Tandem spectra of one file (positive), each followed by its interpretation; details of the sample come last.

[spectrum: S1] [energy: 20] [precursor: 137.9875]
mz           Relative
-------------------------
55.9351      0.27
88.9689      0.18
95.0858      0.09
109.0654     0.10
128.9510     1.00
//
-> Reads as inorganic or metal-containing ion. Confidence 0.80. tR 515 s.

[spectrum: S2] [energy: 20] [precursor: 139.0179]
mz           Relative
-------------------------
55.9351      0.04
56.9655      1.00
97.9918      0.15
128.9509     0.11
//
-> Reads as inorganic or metal-containing ion. Confidence 0.80. tR 512 s.

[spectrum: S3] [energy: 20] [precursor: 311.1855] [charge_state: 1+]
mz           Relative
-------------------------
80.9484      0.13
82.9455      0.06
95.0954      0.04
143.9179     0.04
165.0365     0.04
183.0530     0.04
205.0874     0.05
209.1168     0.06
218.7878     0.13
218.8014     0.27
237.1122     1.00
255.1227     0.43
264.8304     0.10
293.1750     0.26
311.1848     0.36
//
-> C17H27O5+; most likely C17H26O5 as [M+H]+. No structure assigned. This scan alone may not settle the call. Confidence 0.78. tR 513 s.
Peaks: 209.1168 C12H17O3+ | 237.1122 C13H17O4+ (loss of C4H10O) | 255.1227 C13H19O5+ (loss of C4H8) | 293.1750 C17H25O4+ (loss of H2O) | 311.1848 C17H27O5+ precursor

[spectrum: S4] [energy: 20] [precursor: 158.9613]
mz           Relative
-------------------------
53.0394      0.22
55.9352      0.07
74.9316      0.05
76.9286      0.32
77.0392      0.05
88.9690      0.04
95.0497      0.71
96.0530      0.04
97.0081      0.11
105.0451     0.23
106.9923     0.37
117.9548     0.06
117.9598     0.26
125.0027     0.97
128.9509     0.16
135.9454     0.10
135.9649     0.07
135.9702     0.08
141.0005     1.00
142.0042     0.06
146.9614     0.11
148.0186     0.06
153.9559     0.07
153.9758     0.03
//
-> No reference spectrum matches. Formula: undetermined. The spectrum may be mixed. tR 515 s.

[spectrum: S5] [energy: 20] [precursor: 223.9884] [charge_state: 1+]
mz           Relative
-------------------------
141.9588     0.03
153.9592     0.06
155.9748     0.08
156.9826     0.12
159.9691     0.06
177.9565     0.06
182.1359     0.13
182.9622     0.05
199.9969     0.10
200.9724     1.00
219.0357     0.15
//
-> Reads as inorganic or metal-containing ion. Confidence 0.80. tR 514 s.

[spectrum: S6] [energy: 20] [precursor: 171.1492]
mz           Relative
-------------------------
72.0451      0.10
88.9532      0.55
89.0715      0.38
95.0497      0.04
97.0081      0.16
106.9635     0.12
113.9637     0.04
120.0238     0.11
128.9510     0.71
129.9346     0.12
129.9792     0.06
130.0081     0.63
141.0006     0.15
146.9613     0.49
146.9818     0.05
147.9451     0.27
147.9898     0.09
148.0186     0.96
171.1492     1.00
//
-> Ion formula probably C9H19N2O+. Some main peaks are unassigned, so the spectrum may be mixed. The spectrum may be mixed. tR 516 s.

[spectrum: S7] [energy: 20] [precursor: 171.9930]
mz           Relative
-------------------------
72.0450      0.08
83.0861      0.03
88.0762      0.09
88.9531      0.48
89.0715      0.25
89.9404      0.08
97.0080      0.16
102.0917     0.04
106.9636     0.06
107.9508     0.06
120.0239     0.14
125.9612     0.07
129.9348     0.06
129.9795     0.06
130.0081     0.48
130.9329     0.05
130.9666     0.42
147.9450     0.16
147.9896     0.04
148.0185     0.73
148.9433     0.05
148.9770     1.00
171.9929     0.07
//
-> Likely iron adduct ion: FeC4H8N2O2+. Confidence 0.96. The spectrum may be mixed. tR 512 s.

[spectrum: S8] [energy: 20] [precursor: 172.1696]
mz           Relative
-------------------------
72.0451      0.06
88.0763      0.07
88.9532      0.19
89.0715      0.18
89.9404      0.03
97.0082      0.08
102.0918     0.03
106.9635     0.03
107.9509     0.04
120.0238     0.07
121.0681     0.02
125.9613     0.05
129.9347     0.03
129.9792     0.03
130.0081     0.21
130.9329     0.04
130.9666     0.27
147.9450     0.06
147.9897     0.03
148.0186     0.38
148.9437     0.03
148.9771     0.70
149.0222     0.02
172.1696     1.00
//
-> Ion formula probably C10H22NO+. Some main peaks are unassigned, so the spectrum may be mixed. The spectrum may be mixed. tR 513 s.

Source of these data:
Mass spectrometer: Thermo Q Exactive HF hybrid Orbitrap
Study design: Particulate metabolites were measured in surface seawater near the Hawaiian coast during a volcanic eruption. Stations differ in impact from lava-driven upwelling, with one station inside a phytoplankton bloom and another oligotrophic. The study asks how community metabolism differs between them.
Sample metadata: run type: pooled QC; material: Phytoplankton
Data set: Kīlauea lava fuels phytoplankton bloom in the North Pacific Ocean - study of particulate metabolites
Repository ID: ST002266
